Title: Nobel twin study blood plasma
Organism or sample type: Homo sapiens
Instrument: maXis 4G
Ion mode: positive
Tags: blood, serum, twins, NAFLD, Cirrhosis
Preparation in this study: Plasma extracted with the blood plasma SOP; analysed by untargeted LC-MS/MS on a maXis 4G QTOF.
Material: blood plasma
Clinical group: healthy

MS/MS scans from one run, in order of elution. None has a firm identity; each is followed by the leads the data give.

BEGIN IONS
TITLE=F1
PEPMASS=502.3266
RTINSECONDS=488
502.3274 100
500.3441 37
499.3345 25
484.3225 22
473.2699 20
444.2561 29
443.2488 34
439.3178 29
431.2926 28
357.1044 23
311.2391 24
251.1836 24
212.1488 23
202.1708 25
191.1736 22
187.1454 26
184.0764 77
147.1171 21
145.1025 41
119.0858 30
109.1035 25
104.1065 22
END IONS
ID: The ion is C24H50NNaO6P+. A better scan would help confirm this.

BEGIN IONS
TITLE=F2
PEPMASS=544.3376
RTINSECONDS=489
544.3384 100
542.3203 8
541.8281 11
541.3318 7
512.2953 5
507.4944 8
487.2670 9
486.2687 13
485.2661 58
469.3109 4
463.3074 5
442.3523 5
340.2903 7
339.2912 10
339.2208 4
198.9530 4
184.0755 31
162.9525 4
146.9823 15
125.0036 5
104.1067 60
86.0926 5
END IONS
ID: Tentatively the lipid LPC 18:1 (C26H52NO7P, [M+Na]+). A better scan would help confirm this.
Fragment ions: 104.1067: C5H14NO+; 146.9823: C2H5NaO4P+; 184.0755: C12H10NO+; 339.2912: C24H37N+•; 544.3384: C26H52NNaO7P+ (precursor)

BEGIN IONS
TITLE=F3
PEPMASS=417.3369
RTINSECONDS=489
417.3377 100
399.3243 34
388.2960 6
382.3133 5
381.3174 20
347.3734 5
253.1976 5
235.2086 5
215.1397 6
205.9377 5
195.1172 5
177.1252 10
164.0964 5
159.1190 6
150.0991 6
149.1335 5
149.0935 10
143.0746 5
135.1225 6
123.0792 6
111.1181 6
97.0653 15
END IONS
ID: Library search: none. No confident formula.

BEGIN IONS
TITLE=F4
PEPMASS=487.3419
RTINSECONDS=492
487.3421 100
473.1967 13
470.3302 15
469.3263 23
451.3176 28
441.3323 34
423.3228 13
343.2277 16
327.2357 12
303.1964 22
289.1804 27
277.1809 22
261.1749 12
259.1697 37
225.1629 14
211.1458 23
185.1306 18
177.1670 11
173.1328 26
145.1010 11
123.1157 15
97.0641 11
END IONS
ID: The ion is C30H47O5+.

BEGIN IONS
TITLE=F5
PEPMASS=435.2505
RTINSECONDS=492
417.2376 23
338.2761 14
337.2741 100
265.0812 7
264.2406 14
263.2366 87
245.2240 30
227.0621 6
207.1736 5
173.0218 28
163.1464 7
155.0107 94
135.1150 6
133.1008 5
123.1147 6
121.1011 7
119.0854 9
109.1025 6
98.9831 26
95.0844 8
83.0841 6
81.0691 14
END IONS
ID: Tentatively the lipid LPA 18:2 (C21H39O7P, [M+H]+).
Fragment ions: 81.0691: C6H9+; 95.0844: C7H11+; 98.9831: H4O4P+; 119.0854: C9H11+; 121.1011: C9H13+; 133.1008: C10H13+; 155.0107: C3H8O5P+; 207.1736: C14H23O+; 263.2366: C18H31O+; 337.2741: C21H37O3+; 417.2376: C21H38O6P+

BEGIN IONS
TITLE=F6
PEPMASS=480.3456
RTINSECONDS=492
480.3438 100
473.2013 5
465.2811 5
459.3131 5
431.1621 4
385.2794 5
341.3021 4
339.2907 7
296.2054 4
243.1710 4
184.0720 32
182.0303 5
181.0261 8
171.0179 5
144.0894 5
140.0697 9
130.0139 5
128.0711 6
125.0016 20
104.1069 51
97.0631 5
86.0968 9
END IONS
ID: Tentatively the lipid LPC O-16:1 (C24H50NO6P, [M+H]+).
Fragment ions: 86.0968: C5H12N+; 104.1069: C5H14NO+; 128.0711: C6H10NO2+; 140.0697: C7H10NO2+; 181.0261: C5H10O5P+; 184.0720: C5H15NO4P+; 480.3438: C24H51NO6P+ (precursor)

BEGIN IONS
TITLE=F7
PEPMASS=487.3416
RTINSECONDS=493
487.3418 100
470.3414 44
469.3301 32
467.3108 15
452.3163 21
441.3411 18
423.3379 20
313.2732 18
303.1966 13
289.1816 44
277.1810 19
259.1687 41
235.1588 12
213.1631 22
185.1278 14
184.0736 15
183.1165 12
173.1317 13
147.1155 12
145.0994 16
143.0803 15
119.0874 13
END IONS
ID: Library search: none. No confident formula. Mass differences fit H2O to 469.3301. By mass alone: 173.1317 C13H17+.

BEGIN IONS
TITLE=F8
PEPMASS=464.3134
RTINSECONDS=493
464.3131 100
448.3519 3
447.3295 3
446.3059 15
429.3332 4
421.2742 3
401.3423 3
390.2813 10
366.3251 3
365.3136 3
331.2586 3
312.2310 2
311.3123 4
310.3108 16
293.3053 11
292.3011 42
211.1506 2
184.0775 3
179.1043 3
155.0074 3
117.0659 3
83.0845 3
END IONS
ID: The ion is C23H47NO6P+.

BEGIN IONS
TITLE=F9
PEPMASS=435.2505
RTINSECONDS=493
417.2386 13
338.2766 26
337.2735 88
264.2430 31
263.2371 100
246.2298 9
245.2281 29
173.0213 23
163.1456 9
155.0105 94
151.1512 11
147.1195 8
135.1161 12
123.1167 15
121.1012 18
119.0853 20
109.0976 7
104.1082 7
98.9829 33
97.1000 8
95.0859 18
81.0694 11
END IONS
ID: Tentatively the lipid LPA 18:2 (C21H39O7P, [M+H]+).
Fragment ions: 81.0694: C6H9+; 95.0859: C7H11+; 97.1000: C7H13+; 98.9829: H4O4P+; 119.0853: C9H11+; 121.1012: C9H13+; 123.1167: C9H15+; 135.1161: C10H15+; 155.0105: C3H8O5P+; 173.0213: C3H10O6P+; 263.2371: C18H31O+; 337.2735: C21H37O3+; 417.2386: C21H38O6P+

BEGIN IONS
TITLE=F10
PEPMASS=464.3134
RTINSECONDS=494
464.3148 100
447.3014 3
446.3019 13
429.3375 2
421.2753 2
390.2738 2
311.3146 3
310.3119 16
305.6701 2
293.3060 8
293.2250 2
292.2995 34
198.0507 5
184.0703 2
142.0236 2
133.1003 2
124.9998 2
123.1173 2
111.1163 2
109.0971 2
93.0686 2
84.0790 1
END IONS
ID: Tentatively the lipid LPE O-18:2 (C23H46NO6P, [M+H]+). A better scan would help confirm this.
Fragment ions: 111.1163: C8H15+; 123.1173: C9H15+; 124.9998: C2H6O4P+; 133.1003: C10H13+; 292.2995: C20H38N+; 446.3019: C23H45NO5P+; 464.3148: C23H47NO6P+ (precursor)

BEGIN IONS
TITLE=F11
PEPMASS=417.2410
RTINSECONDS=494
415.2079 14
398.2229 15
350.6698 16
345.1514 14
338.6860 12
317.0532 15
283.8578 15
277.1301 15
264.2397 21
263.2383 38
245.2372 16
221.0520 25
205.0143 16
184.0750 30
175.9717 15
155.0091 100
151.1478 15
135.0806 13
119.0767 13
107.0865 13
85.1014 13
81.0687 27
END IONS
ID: Best ion formula, uncertain: C21H38O6P+. A better scan would help confirm this.

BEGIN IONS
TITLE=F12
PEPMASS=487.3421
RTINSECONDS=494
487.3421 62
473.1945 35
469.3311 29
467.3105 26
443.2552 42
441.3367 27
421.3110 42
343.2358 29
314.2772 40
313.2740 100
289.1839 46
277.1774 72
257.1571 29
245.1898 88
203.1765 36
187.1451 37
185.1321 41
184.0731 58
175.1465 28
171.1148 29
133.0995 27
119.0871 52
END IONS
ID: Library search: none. No confident formula. Mass differences fit H2O to 469.3311, CH2O2 to 441.3367.

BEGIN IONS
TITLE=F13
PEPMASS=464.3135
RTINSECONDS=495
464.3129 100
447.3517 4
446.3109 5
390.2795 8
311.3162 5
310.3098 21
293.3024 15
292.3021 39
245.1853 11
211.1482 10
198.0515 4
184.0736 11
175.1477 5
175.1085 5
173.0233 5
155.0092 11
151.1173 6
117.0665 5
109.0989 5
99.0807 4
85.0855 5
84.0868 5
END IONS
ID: The ion is C23H47NO6P+.

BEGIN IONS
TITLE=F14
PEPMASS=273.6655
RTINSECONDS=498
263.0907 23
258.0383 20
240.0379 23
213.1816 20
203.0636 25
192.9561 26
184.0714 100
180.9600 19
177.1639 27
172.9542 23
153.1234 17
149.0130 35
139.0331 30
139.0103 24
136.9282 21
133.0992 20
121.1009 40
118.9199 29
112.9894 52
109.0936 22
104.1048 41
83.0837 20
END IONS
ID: Likely inorganic or metal-containing ion. A better scan would help confirm this.

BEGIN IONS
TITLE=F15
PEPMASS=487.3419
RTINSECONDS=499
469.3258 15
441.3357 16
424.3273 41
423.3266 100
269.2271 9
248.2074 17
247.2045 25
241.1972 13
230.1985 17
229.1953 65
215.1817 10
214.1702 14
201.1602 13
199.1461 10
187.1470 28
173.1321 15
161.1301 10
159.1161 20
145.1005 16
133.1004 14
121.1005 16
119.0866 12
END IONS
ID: Ion C30H47O5+, likely [M+H]+ of C30H46O5; structure open.

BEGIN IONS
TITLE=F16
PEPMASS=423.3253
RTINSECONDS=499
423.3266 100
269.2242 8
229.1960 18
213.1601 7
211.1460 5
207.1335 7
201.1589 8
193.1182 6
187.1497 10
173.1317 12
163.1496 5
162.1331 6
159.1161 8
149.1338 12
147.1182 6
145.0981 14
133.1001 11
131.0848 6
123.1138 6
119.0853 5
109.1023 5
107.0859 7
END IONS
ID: The ion is C29H43O2+. May be an in-source fragment.

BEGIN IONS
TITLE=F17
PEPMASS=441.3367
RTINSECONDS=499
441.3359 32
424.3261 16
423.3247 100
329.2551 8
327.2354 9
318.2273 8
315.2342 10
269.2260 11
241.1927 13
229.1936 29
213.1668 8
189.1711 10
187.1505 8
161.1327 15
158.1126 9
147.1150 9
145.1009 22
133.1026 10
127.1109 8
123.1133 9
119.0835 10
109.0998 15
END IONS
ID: Best ion formula, uncertain: C29H45O3+.
Fragment ions: 127.1109: C8H15O+; 145.1009: C11H13+; 161.1327: C12H17+; 229.1936: C17H25+; 269.2260: C20H29+; 423.3247: C29H43O2+; 441.3359: C29H45O3+ (precursor)

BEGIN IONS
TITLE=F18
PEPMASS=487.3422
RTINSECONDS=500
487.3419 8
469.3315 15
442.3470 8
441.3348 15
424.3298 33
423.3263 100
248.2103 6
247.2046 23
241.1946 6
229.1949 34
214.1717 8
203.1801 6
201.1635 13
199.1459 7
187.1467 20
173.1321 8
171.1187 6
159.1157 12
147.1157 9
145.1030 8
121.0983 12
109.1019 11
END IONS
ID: Ion C30H47O5+, likely [M+H]+ of C30H46O5; structure open.

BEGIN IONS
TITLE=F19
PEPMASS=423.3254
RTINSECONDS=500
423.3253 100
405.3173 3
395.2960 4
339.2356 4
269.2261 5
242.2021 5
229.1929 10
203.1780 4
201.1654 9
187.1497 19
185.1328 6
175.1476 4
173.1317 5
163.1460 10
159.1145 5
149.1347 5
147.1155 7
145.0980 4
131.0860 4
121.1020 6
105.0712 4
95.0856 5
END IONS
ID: The ion is C29H43O2+. May be an in-source fragment.

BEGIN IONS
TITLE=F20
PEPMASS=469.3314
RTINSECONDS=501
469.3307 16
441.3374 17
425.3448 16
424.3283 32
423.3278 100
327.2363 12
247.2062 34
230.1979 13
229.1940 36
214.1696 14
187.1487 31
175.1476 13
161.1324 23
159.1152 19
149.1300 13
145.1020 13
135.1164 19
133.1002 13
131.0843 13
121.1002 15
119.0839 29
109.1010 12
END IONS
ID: Best ion formula, uncertain: C30H45O4+.

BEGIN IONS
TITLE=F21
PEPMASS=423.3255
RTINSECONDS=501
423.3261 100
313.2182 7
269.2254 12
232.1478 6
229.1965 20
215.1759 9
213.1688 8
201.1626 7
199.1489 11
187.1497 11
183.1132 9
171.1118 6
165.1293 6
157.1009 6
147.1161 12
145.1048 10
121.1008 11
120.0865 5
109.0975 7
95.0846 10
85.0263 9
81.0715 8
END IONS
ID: Best ion formula, uncertain: C29H43O2+.

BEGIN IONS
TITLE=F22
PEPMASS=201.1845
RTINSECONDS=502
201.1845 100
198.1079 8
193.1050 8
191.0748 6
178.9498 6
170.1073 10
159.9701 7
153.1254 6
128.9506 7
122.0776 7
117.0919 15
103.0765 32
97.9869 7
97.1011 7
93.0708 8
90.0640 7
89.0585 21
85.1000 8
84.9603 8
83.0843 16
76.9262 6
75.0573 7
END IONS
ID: Best ion formula, uncertain: C12H25O2+.
